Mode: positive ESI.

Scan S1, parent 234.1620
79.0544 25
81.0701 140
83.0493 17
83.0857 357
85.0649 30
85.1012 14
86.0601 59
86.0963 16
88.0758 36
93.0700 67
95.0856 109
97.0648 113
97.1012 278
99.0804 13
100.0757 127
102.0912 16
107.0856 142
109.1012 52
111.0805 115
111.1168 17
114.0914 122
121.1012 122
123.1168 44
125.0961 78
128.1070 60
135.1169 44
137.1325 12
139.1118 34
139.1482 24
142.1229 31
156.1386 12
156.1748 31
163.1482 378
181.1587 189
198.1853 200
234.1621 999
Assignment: Neutral losses: HCl to 198.1853. Tentative composition C12H25ClNO+. Estimated probability 0.79. tR 9.8 min.

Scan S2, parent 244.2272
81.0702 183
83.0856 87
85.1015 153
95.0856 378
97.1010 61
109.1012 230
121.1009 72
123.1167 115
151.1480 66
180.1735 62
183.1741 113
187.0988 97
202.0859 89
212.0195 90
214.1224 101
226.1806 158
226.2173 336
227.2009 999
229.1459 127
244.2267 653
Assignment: Neutral losses: NH3 to 227.2009, H2O to 226.2173. Tentatively N-lauroylethanolamine, CCCCCCCCCCCC(=O)NCCO or a related isomer (C14H29NO2, [M+H]+). Class: Organonitrogen compounds. Estimated probability 0.70. tR 9.9 min.

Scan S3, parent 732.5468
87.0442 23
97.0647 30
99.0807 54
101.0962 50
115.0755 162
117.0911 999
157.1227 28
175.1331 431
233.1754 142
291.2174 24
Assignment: Likely PPG (12), CC(O)COC(C)COC(C)COC(C)COC(C)COC(C)COC(C)COC(C)COC(C)COC(C)COC(C)COC(C)CO (C36H74O13, [M+NH4]+). Class: Organooxygen compounds. Estimated probability 0.89. tR 9.9 min.
Possible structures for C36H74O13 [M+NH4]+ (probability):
- PPG (12), CC(O)COC(C)COC(C)COC(C)COC(C)COC(C)COC(C)COC(C)COC(C)COC(C)COC(C)COC(C)CO 89%
- none of these 11%

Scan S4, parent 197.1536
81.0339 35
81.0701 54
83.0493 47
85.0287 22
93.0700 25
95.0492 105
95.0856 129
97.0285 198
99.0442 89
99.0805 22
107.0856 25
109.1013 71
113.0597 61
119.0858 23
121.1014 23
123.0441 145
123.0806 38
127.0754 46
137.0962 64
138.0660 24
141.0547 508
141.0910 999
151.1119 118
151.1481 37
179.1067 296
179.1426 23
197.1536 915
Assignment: Neutral losses: C2H6O to 151.1119, C4H8 to 141.0910. Likely formula C12H20O2 ([M+H]+, ion C12H21O2+). Estimated probability 0.89. tR 9.9 min.

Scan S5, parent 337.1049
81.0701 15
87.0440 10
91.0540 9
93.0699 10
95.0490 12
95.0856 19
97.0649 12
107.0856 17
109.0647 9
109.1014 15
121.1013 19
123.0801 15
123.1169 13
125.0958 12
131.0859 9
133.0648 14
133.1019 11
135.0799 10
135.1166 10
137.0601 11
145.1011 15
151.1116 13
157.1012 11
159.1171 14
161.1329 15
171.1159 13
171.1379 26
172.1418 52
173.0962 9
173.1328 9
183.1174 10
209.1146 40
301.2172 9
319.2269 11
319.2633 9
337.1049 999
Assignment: Tentative composition C18H18NaO5+. A better scan would help confirm this. Estimated probability 0.72. tR 10.0 min.

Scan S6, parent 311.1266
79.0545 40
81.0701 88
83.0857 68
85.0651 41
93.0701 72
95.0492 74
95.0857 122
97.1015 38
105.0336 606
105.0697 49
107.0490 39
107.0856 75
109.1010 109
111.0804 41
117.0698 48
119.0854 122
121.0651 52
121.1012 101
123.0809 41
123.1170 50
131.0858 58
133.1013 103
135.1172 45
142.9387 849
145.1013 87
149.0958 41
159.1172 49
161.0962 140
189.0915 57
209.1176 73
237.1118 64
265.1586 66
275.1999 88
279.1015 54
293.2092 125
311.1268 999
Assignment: Small ions: 119.0854 C9H11+, 109.1010 C8H13+, 95.0857 C7H11+. No formula scored well. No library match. tR 10.0 min.

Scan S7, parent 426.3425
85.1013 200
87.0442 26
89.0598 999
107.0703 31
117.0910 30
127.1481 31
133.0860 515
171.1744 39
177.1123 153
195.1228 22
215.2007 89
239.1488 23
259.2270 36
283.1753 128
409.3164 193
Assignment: Neutral losses: NH3 to 409.3164. [M+NH4]+ of C21H44O7; best candidate, uncertain: CCCCCCCCCOCCOCCOCCOCCOCCOCCO. Class: Organooxygen compounds. Estimated probability 0.66. tR 10.0 min.
Possible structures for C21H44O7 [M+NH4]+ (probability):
- CCCCCCCCCOCCOCCOCCOCCOCCOCCO 66%
- none of these 34%

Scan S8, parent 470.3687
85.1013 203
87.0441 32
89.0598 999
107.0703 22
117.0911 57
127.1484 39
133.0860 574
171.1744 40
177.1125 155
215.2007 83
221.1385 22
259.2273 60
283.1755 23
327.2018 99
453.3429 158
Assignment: Neutral losses: NH3 to 453.3429. [M+NH4]+ of C23H48O8; best candidate, uncertain: CCCCCCCCCOCCOCCOCCOCCOCCOCCOCCO. Class: Organooxygen compounds. Estimated probability 0.62. tR 10.0 min.
Possible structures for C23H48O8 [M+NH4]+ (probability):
- CCCCCCCCCOCCOCCOCCOCCOCCOCCOCCO 62%
- none of these 38%

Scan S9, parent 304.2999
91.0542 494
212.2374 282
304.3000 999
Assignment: [M]+ of C21H38N: Benzododecinium, CCCCCCCCCCCC[N+](C)(C)Cc1ccccc1, or an isomer much like it. Class: Benzene and substituted derivatives. Estimated probability 0.97. tR 10.1 min.
Possible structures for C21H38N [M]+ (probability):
- Benzododecinium, CCCCCCCCCCCC[N+](C)(C)Cc1ccccc1 97%
- none of these 3%

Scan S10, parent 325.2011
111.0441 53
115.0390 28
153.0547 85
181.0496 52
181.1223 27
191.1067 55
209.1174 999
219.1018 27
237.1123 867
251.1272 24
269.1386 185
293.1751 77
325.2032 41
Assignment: Neutral losses: C4H8 to 269.1386. Likely formula C18H28O5 ([M+H]+, ion C18H29O5+). Estimated probability 0.84. tR 10.1 min.

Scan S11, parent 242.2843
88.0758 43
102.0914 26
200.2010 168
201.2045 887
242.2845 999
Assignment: The ion is C16H36N+. Some main peaks are unassigned, so the spectrum may be mixed. tR 10.1 min.

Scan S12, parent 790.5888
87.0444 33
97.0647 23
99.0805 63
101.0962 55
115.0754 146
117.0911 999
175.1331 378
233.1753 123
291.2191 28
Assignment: Likely CC(O)COC(C)COC(C)COC(C)COC(C)COC(C)COC(C)COC(C)COC(C)COC(C)COC(C)COC(C)COC(C)CO (C39H80O14, [M+NH4]+). Class: Organooxygen compounds. Estimated probability 0.76. tR 10.1 min.
Possible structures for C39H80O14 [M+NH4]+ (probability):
- CC(O)COC(C)COC(C)COC(C)COC(C)COC(C)COC(C)COC(C)COC(C)COC(C)COC(C)COC(C)COC(C)CO 76%
- none of these 24%

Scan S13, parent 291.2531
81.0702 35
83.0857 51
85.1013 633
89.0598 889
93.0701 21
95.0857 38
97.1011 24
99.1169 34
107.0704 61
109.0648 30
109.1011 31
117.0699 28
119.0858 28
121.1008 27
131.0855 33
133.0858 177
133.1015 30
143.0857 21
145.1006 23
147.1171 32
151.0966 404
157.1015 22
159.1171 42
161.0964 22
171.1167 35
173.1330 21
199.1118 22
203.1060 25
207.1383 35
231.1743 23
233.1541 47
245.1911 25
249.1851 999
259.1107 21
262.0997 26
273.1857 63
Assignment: Likely formula C16H34O4 ([M+H]+, ion C16H35O4+). Class: Organooxygen compounds. Estimated probability 0.92. tR 10.1 min.
Possible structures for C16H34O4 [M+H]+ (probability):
- 2-[2-(2-decoxyethoxy)ethoxy]ethanol, CCCCCCCCCCOCCOCCOCCO 30%
- 2-[2-[2-(8-methylnonoxy)ethoxy]ethoxy]ethanol, CC(C)CCCCCCCOCCOCCOCCO 16%
- 2-[2-[2-(7-methylnonoxy)ethoxy]ethoxy]ethanol, CCC(C)CCCCCCOCCOCCOCCO 6%
- 2-[2-[2-(3-methylnonoxy)ethoxy]ethoxy]ethanol, CCCCCCC(C)CCOCCOCCOCCO 6%
- none of these 42%

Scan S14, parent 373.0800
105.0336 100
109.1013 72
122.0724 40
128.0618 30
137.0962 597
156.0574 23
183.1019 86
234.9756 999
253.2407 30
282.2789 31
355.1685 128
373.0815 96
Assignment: Small ions: 137.0962 C9H13O+, 109.1013 C8H13+. Tentative formulas, best first: C15H18ClN2O7+, score 0.30. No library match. tR 10.2 min.

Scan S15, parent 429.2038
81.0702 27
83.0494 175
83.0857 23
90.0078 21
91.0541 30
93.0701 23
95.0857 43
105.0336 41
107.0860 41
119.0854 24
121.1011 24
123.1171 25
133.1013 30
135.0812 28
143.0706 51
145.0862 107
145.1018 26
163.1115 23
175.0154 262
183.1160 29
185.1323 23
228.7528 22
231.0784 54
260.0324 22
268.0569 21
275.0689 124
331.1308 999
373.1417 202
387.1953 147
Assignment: Neutral losses: C4H8 to 373.1417. Tentative composition C23H34KO5+. This ion alone may not settle the call. Estimated probability 0.62. tR 10.2 min.

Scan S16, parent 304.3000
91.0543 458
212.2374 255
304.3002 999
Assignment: [M]+ of C21H38N: Benzododecinium, CCCCCCCCCCCC[N+](C)(C)Cc1ccccc1, or an isomer much like it. Class: Benzene and substituted derivatives. Estimated probability 0.97. tR 10.2 min.
Possible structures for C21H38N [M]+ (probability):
- Benzododecinium, CCCCCCCCCCCC[N+](C)(C)Cc1ccccc1 97%
- none of these 3%

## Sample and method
Source given for the study: environmental samples
Instrument: Q Exactive
Extract: solid phase extraction (PPL), methanol
Material: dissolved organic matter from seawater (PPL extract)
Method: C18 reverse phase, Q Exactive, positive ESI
Dataset: Lab ETNP 2017 and 2018
Keywords: DOM, marine metabolomes
